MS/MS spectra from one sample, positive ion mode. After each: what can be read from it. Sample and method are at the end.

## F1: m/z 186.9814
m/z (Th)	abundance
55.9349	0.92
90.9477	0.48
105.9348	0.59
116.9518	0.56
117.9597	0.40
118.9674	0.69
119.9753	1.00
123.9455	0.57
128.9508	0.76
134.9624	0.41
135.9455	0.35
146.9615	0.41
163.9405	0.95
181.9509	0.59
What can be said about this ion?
Likely inorganic or metal-containing ion. RT = 1042 s

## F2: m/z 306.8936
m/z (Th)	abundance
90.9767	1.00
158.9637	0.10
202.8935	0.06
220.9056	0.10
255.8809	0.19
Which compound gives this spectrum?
Likely inorganic or metal-containing ion. RT = 1043 s

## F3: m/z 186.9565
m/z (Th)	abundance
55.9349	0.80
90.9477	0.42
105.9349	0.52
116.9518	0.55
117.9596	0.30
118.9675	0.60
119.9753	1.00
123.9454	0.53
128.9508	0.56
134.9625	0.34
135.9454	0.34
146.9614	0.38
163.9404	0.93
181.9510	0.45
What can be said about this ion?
Likely inorganic or metal-containing ion. RT = 1050 s

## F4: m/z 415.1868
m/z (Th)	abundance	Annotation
57.0704	0.18	C4H9+
59.9908	0.09	CH2NS+
80.9480	0.11
90.9767	0.09
116.0529	0.33	C5H10NS+
119.0856	1.00	C9H11+
172.1159	0.24	C9H18NS+
415.1884	0.17	C18H36N2NaOS3+ precursor
Which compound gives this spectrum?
Tentative composition C18H36N2NaOS3+. Another ion of the same compound would help confirm this. RT = 1063 s

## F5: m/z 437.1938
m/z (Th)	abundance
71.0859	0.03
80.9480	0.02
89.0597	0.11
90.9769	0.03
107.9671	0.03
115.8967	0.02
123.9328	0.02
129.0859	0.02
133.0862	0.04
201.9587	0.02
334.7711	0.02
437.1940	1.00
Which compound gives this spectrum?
Tentative composition C24H30NaO6+. RT = 1078 s

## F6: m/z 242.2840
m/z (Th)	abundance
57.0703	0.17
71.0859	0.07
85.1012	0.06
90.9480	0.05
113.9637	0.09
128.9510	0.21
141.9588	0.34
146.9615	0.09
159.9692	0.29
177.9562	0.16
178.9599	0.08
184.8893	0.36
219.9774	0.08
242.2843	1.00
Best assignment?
Composition C16H36N+; not identified further. Much of the strong signal is not assigned to this ion. RT = 1079 s

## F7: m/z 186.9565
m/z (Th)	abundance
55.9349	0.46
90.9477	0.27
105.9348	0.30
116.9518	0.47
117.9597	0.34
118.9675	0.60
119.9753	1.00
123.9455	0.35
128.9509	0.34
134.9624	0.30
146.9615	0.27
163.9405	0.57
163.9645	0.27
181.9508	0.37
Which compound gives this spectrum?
Likely inorganic or metal-containing ion. RT = 1081 s

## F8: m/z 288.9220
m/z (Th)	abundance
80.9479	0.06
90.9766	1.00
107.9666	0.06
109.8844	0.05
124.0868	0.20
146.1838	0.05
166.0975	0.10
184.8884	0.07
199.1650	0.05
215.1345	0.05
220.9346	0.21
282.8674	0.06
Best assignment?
Likely inorganic or metal-containing ion. RT = 1104 s

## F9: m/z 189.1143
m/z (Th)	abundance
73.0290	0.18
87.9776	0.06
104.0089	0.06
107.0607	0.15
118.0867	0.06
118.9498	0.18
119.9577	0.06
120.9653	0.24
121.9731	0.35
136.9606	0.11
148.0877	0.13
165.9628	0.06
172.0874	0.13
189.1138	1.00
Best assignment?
Tentative composition C10H13N4+. May be an in-source fragment. RT = 1113 s

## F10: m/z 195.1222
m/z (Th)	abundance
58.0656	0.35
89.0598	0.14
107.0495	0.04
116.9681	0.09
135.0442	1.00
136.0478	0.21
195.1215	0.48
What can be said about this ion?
Tentatively (4-carboxyphenyl)methyl-trimethylazanium, C[N+](C)(C)Cc1ccc(C(=O)O)cc1 (C11H16NO2, [M]+). The selected precursor is its M+1 isotope peak. RT = 1135 s

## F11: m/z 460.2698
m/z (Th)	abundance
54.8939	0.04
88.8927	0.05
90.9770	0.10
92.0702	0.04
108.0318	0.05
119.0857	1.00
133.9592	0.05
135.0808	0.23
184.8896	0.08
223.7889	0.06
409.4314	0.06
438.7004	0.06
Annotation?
Ranked ion formulas (unconfirmed): C26H38NO6+ (score 0.26, explains 43%). RT = 1145 s

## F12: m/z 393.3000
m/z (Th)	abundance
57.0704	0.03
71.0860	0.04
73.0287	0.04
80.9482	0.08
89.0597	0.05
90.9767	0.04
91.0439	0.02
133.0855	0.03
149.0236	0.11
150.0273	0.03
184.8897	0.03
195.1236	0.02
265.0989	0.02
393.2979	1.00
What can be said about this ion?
C22H42NaO4+; most likely C22H42O4 as [M+Na]+. No structure assigned. RT = 1149 s

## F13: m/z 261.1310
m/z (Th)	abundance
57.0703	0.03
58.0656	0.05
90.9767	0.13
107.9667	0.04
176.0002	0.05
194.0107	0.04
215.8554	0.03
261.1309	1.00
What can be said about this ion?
Unknown. RT = 1169 s

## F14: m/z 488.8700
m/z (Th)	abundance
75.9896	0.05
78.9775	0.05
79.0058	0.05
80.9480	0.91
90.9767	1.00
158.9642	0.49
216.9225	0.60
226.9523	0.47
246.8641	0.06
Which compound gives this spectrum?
Likely inorganic or metal-containing ion. RT = 1169 s

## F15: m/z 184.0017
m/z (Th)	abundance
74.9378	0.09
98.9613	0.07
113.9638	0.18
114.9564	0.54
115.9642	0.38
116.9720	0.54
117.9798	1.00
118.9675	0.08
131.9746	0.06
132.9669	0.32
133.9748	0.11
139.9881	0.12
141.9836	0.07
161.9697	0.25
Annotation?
Likely inorganic or metal-containing ion. RT = 1174 s

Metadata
Acquired on: Q-Exactive plus
Run type: standard
Material: NIH standard mixture
Method: MS1 resolution 17K, TOP4
Dose: concentration level 4
Dataset: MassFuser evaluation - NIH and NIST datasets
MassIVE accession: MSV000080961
